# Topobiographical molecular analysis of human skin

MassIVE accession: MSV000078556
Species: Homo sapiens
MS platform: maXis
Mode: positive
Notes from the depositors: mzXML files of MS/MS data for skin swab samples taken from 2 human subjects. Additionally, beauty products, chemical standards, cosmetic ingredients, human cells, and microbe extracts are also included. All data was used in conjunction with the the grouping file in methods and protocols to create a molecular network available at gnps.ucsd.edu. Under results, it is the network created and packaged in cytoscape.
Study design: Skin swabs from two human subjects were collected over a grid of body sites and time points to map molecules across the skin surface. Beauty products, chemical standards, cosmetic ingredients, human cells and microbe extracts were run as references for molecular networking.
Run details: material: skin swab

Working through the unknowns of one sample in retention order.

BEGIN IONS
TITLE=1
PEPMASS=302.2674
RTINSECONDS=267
266.2466 100 C17H32NO+ loss of 2 H2O
267.2517 22
236.2354 18 C16H30N+ loss of CH6O3
137.0606 10
109.0992 8 C8H13+
212.0771 6
284.2544 6 C17H34NO2+ loss of H2O
173.1303 6
264.2278 6
268.2512 5
113.0615 5
183.1742 5 C12H23O+
248.2313 5
200.1664 5
249.2131 5
254.2410 4
267.1650 4
201.2000 4
END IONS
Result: Ion formula probably C17H36NO3+. (p = 0.58)

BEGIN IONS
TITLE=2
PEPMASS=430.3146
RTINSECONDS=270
395.2777 100 C23H39O5+ loss of H2O + NH3
377.2675 92 C23H37O4+ loss of 2 H2O + NH3
396.2845 37
411.2346 22
145.0997 15 C11H13+
91.0557 14
119.0833 14 C9H11+
359.2564 14 C23H35O3+ loss of H9NO3
265.1792 14
159.1098 13
105.0671 13
227.1636 13 C13H23O3+
373.2755 13
151.1078 12
360.2600 11
397.2854 11
412.2374 10
413.2719 10
END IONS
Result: Ion formula probably C23H44NO6+. (p = 0.80)

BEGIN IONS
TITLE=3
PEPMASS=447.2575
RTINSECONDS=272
429.2468 100 C22H37O8+ loss of H2O
241.1429 67 C13H21O4+
227.1275 52 C12H19O4+
411.2368 46 C22H35O7+ loss of 2 H2O
430.2477 34
245.1376 28 C12H21O5+
259.1532 28 C13H23O5+
149.0589 20 C9H9O2+
149.0229 13 C8H5O3+
445.2509 13
412.2365 11
237.0752 11 C12H13O5+
193.0842 10 C11H13O3+
242.1453 9
239.1265 8 C13H19O4+
105.0331 8 C7H5O+
189.1122 8 C9H17O4+
413.2430 7
END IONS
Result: Ion formula probably C22H39O9+.

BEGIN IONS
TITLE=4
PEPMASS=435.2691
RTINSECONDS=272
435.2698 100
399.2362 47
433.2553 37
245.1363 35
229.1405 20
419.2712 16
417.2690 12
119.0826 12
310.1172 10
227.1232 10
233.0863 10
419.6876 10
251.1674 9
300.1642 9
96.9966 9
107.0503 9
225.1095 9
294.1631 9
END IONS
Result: Ion formula probably C23H40NaO6+. This ion alone may not settle the call.

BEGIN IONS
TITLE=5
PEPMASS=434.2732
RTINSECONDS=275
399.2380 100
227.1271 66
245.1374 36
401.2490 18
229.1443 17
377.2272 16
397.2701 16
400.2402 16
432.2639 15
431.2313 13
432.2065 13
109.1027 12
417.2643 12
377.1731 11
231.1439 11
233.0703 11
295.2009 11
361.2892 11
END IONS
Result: Ion formula probably C21H40NO8+. A better scan would help confirm this.

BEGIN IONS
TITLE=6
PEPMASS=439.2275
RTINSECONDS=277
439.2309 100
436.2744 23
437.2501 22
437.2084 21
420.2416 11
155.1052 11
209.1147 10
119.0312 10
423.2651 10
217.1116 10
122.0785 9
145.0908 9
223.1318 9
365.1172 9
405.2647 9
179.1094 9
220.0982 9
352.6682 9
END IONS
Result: Ion formula probably C21H36NaO8+. This ion alone may not settle the call.

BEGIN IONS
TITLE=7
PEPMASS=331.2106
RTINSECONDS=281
149.0585 100 C9H9O2+
105.0322 47 C7H5O+
279.1952 44
171.1024 37 C9H15O3+
189.1114 17 C9H17O4+
280.1967 11
143.1029 10
259.2015 9
295.1894 9 C17H27O4+ loss of 2 H2O
313.2039 9
105.0722 8
150.0608 8
183.1354 8 C11H19O2+
277.2141 8
278.2137 8
131.0871 7
111.0820 7
297.1994 7
END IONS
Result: Ion formula probably C17H31O6+. A better scan would help confirm this. (p = 0.67)

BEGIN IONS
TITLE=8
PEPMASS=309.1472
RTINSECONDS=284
309.1480 100 precursor
162.0650 28
161.0593 28 C10H9O2+
235.0739 21 C16H11O2+ loss of C4H10O
137.0587 16 C8H9O2+
229.0843 14 C14H13O3+ loss of C6H8
185.0978 14
255.1012 13 C16H15O3+ loss of C4H6
178.0753 12
119.0487 11 C8H7O+
291.1954 11
267.1005 10 C17H15O3+ loss of C3H6
133.0647 9 C9H9O+
277.1217 8 C19H17O2+ loss of CH4O
147.0427 8 C9H7O2+
289.1795 8
107.0497 8 C7H7O+
249.1237 7 C18H17O+ loss of C2H4O2
END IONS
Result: Ion formula probably C20H21O3+. A better scan would help confirm this. (p = 0.86)
